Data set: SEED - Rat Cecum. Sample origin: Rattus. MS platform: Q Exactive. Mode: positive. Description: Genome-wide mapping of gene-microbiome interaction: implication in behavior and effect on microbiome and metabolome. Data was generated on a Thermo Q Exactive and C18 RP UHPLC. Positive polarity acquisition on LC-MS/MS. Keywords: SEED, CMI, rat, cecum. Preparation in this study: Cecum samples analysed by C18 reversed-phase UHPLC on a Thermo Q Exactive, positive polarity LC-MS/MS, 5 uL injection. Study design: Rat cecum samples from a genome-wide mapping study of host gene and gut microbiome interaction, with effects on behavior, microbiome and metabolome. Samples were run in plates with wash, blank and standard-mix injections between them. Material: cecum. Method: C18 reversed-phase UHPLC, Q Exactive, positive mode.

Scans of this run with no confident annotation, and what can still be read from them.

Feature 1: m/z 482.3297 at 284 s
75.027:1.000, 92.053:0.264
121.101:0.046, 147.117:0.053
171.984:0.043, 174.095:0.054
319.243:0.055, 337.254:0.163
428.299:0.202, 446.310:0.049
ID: [M+H]+ of C27H47NO4S; a weak lead is CSCCNC(=O)CCC(C)C1CCC2C3C(O)C(O)C4CC(O)CCC4(C)C3CCC12C or something close to it. Class: Steroids and steroid derivatives.
Candidates for C27H47NO4S [M+H]+, with the chance of each: CSCCNC(=O)CCC(C)C1CCC2C3C(O)C(O)C4CC(O)CCC4(C)C3CCC12C: 41%; CSCCNC(=O)CCC(C)C1CCC2C3C(O)CC4CC(O)CCC4(C)C3CC(O)C12C: 23%; none of these: 36%
Fragment ions: 75.027 = C3H7S+; 92.053 = C3H10NS+; 121.101 = C9H13+; 147.117 = C11H15+; 174.095 = C8H16NOS+; 319.243 = C24H31+; 428.299 = C27H42NOS+; 446.310 = C27H44NO2S+

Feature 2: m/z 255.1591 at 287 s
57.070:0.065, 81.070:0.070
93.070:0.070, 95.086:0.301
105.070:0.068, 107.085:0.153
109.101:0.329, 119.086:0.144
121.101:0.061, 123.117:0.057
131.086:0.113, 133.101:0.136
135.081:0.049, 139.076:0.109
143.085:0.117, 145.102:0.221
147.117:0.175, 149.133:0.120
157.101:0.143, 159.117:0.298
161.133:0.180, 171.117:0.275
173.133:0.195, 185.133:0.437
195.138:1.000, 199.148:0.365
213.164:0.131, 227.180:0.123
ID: Ion C14H23O4+, likely [M+H]+ of C14H22O4; structure open.
Fragment ions: 57.070 = C4H9+; 81.070 = C6H9+; 93.070 = C7H9+; 95.086 = C7H11+; 105.070 = C8H9+; 107.085 = C8H11+; 109.101 = C8H13+; 119.086 = C9H11+; 121.101 = C9H13+; 123.117 = C9H15+; 131.086 = C10H11+; 133.101 = C10H13+; 135.081 = C9H11O+; 139.076 = C8H11O2+; 143.085 = C11H11+; 145.102 = C11H13+; 147.117 = C11H15+; 149.133 = C11H17+; 157.101 = C12H13+; 159.117 = C12H15+; 161.133 = C12H17+; 171.117 = C13H15+; 173.133 = C13H17+; 195.138 = C12H19O2+

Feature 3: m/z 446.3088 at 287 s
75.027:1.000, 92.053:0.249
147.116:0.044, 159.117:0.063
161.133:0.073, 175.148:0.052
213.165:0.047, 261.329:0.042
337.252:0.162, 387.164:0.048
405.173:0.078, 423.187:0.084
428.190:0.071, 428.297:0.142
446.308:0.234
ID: Tentative composition C27H44NO2S+.
Candidates for C27H45NO3S [M+H-H2O]+, with the chance of each: CSCCNC(=O)CCC(C)C1CCC2C3C(=O)CC4CC(O)CCC4(C)C3CCC12C (in silico): 14%; none of these: 86%
Fragment ions: 75.027 = C3H7S+; 92.053 = C3H10NS+; 147.116 = C11H15+; 159.117 = C12H15+; 161.133 = C12H17+; 175.148 = C13H19+; 213.165 = C16H21+; 337.252 = C24H33O+; 428.297 = C27H42NOS+; 446.308 = precursor

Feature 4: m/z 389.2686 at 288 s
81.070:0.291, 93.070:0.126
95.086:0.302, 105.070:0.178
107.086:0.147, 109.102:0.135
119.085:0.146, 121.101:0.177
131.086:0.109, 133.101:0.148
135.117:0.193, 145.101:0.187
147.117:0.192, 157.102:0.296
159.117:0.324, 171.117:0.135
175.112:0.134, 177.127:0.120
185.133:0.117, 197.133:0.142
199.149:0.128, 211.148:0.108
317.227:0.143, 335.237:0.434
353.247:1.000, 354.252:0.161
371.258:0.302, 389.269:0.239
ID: Likely CC(CCC(=O)O)C1CCC2C3C(O)C(O)C4CC(O)CCC4(C)C3CC(O)C12C or a close isomer (C24H40O6, [M+H-2H2O]+). Class: Steroids and steroid derivatives.
Candidates, with the chance of each: 3beta,7alpha,12alpha-Trihydroxychol-5-en-24-oic Acid, CC(CCC(=O)O)C1CCC2C3C(O)C=C4CC(O)CCC4(C)C3CC(O)C12C as [M+H-H2O]+: 11%; CC(CCC(=O)O)C1CCC2C3C(O)C(O)C4CC(O)CCC4(C)C3CC(O)C12C as [M+H-2H2O]+: 5%; CC(CCC(=O)O)C1CCC2C3C(=O)C(O)C4CC(O)CCC4(C)C3CCC12C as [M+H-H2O]+: 4%; none of these: 80%
Fragment ions: 81.070 = C6H9+; 93.070 = C7H9+; 95.086 = C7H11+; 105.070 = C8H9+; 107.086 = C8H11+; 109.102 = C8H13+; 119.085 = C9H11+; 121.101 = C9H13+; 131.086 = C10H11+; 133.101 = C10H13+; 135.117 = C10H15+; 145.101 = C11H13+; 147.117 = C11H15+; 157.102 = C12H13+; 159.117 = C12H15+; 171.117 = C13H15+; 175.112 = C12H15O+; 177.127 = C12H17O+; 185.133 = C14H17+; 197.133 = C15H17+; 199.149 = C15H19+; 211.148 = C16H19+; 317.227 = C24H29+; 335.237 = C24H31O+; 353.247 = C24H33O2+; 371.258 = C24H35O3+; 389.269 = precursor

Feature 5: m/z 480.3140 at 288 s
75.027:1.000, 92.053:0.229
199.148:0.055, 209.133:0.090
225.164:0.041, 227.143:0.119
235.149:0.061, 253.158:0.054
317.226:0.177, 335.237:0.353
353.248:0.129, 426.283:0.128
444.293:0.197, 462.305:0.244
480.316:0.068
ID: [M+H]+ of C27H45NO4S; a weak lead is CSCCNC(=O)CCC(C)C1CCC2C3C(=O)CC4CC(O)CCC4(C)C3CC(O)C12C or something close to it. Class: Steroids and steroid derivatives.
Candidates for C27H45NO4S [M+H]+, with the chance of each: CSCCNC(=O)CCC(C)C1CCC2C3C(=O)CC4CC(O)CCC4(C)C3CC(O)C12C: 32%; none of these: 68%
Fragment ions: 75.027 = C3H7S+; 92.053 = C3H10NS+; 199.148 = C15H19+; 209.133 = C16H17+; 225.164 = C17H21+; 227.143 = C16H19O+; 235.149 = C18H19+; 253.158 = C18H21O+; 317.226 = C24H29+; 335.237 = C24H31O+; 353.248 = C24H33O2+; 426.283 = C27H40NOS+; 444.293 = C27H42NO2S+; 462.305 = C27H44NO3S+; 480.316 = precursor

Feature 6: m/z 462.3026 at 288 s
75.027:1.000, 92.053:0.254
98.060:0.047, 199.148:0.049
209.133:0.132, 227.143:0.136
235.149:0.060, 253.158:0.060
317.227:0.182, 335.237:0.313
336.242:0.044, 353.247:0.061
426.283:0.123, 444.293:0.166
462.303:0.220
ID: Tentatively CSCCNC(=O)CCC(C)C1CCC2C3C(=O)CC4CC(O)CCC4(C)C3CC(O)C12C (C27H45NO4S, [M+H-H2O]+).
Candidates for C27H45NO4S [M+H-H2O]+, with the chance of each: CSCCNC(=O)CCC(C)C1CCC2C3C(=O)CC4CC(O)CCC4(C)C3CC(O)C12C: 57%; none of these: 43%
Fragment ions: 75.027 = C3H7S+; 92.053 = C3H10NS+; 98.060 = C5H8NO+; 199.148 = C15H19+; 209.133 = C16H17+; 227.143 = C16H19O+; 235.149 = C18H19+; 253.158 = C18H21O+; 317.227 = C24H29+; 335.237 = C24H31O+; 353.247 = C24H33O2+; 426.283 = C27H40NOS+; 444.293 = C27H42NO2S+; 462.303 = precursor

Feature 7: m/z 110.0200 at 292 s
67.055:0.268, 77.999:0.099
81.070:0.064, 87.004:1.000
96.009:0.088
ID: Probably not a sample metabolite as such: magnesium adduct ion, MgC2H4N3O+. This scan alone may not settle the call.

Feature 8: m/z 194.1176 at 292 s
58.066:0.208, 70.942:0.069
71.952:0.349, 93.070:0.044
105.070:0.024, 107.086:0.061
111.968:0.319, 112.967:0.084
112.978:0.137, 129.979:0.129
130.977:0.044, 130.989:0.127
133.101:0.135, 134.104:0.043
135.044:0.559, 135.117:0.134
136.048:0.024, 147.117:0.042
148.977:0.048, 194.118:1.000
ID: Ion C11H16NO2+, likely [M]+ of C11H16NO2; structure open.

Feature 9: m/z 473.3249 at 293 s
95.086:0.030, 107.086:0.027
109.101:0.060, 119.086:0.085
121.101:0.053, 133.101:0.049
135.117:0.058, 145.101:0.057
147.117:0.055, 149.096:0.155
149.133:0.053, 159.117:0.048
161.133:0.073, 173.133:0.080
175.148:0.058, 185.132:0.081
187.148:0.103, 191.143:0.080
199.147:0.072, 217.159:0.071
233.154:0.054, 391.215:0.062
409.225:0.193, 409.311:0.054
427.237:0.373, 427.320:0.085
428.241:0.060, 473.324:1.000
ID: Ion C29H45O5+, likely [M+H]+ of C29H44O5; structure open. This scan alone may not settle the call.
Fragment ions: 95.086 = C7H11+; 107.086 = C8H11+; 109.101 = C8H13+; 119.086 = C9H11+; 121.101 = C9H13+; 133.101 = C10H13+; 135.117 = C10H15+; 145.101 = C11H13+; 147.117 = C11H15+; 149.096 = C10H13O+; 149.133 = C11H17+; 159.117 = C12H15+; 161.133 = C12H17+; 173.133 = C13H17+; 175.148 = C13H19+; 185.132 = C14H17+; 187.148 = C14H19+; 191.143 = C13H19O+; 199.147 = C15H19+; 217.159 = C15H21O+; 233.154 = C15H21O2+; 409.311 = C28H41O2+; 427.320 = C28H43O3+; 473.324 = precursor

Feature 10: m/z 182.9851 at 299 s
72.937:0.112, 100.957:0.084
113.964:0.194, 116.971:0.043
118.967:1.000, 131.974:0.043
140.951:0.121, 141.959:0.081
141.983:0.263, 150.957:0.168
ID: Reads as inorganic or metal-containing ion.

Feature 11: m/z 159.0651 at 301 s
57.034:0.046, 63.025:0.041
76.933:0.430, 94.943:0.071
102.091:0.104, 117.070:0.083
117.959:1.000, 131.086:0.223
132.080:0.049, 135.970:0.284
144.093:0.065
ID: Reads as inorganic or metal-containing ion. This scan alone may not settle the call.

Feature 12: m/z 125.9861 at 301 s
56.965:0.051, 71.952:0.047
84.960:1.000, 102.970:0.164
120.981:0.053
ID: Probably not a sample metabolite as such: calcium adduct ion, CaC3H4NO2+.

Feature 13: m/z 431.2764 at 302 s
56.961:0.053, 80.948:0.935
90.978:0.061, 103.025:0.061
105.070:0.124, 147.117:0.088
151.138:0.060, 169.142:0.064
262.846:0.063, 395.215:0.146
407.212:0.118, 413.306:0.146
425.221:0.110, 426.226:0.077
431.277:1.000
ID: Composition C24H40NaO5+; not identified further. This scan alone may not settle the call. Much of the strong signal is not assigned to this ion.

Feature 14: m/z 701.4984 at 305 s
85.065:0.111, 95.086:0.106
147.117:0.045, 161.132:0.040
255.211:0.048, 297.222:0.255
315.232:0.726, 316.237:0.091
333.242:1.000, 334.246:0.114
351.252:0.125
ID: Tentative composition C42H69O8+. Class: Steroids and steroid derivatives.
Fragment ions: 85.065 = C5H9O+; 95.086 = C7H11+; 147.117 = C11H15+; 161.132 = C12H17+; 255.211 = C19H27+; 297.222 = C21H29O+; 315.232 = C21H31O2+; 333.242 = C21H33O3+; 351.252 = C21H35O4+

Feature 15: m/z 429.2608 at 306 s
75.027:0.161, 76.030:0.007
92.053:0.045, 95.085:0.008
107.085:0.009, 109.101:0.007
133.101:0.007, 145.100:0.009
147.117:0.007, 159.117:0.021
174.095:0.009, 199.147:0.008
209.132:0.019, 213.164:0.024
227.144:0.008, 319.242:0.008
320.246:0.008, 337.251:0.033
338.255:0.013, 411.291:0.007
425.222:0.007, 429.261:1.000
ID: Tentative composition C24H38NaO5+. This scan alone may not settle the call.

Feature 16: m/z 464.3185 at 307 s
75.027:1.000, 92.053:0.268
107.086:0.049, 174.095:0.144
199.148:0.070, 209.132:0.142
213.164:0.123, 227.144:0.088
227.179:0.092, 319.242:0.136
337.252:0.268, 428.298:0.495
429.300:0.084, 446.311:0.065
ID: Tentatively CSCCNC(=O)CCC(C)C1CCC2C3C(O)CC4CC(O)CCC4(C)C3CC(O)C12C (C27H47NO4S, [M+H-H2O]+). Class: Steroids and steroid derivatives.
Candidates for C27H47NO4S [M+H-H2O]+, with the chance of each: CSCCNC(=O)CCC(C)C1CCC2C3C(O)CC4CC(O)CCC4(C)C3CC(O)C12C: 57%; CSCCNC(=O)CCC(C)C1CCC2C3C(O)C(O)C4CC(O)CCC4(C)C3CCC12C: 9%; none of these: 34%
Fragment ions: 75.027 = C3H7S+; 92.053 = C3H10NS+; 107.086 = C8H11+; 174.095 = C8H16NOS+; 199.148 = C15H19+; 209.132 = C16H17+; 213.164 = C16H21+; 227.144 = C16H19O+; 227.179 = C17H23+; 319.242 = C24H31+; 337.252 = C24H33O+; 428.298 = C27H42NOS+

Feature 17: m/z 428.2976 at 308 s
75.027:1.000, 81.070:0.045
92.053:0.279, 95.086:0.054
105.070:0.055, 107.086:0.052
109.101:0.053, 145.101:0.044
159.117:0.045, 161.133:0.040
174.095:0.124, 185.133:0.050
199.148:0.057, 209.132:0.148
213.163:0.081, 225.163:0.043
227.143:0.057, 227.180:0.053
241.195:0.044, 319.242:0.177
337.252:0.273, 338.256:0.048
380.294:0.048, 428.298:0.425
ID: Tentative composition C27H42NOS+.
Candidates for C27H45NO3S [M+H-2H2O]+, with the chance of each: CSCCNC(=O)CCC(C)C1CCC2C3C=CC4CC(O)CCC4(C)C3CC(O)C12C (in silico): 19%; none of these: 81%
Fragment ions: 75.027 = C3H7S+; 81.070 = C6H9+; 92.053 = C3H10NS+; 95.086 = C7H11+; 105.070 = C8H9+; 107.086 = C8H11+; 109.101 = C8H13+; 145.101 = C11H13+; 159.117 = C12H15+; 161.133 = C12H17+; 174.095 = C8H16NOS+; 185.133 = C14H17+; 199.148 = C15H19+; 209.132 = C16H17+; 213.163 = C16H21+; 225.163 = C17H21+; 227.143 = C16H19O+; 227.180 = C17H23+; 241.195 = C18H25+; 319.242 = C24H31+; 337.252 = C24H33O+; 380.294 = C26H38NO+; 428.298 = precursor

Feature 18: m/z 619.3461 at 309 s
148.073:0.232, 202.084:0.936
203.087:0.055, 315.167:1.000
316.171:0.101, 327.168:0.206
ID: [M+Na]+ of C33H48N4O6, probably Stercobilinogen, CCC1C(=O)NC(Cc2[nH]c(Cc3[nH]c(CC4NC(=O)C(C)C4CC)c(C)c3CCC(=O)O)c(CCC(=O)O)c2C)C1C.
Candidates for C33H48N4O6 [M+Na]+, with the chance of each: Stercobilinogen, CCC1C(=O)NC(Cc2[nH]c(Cc3[nH]c(CC4NC(=O)C(C)C4CC)c(C)c3CCC(=O)O)c(CCC(=O)O)c2C)C1C: 77%; none of these: 23%
Fragment ions: 148.073 = C7H11NNaO+; 202.084 = C10H13NNaO2+; 327.168 = C17H24N2NaO3+

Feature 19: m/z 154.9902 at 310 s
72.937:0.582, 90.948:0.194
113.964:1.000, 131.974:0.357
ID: Reads as inorganic or metal-containing ion.
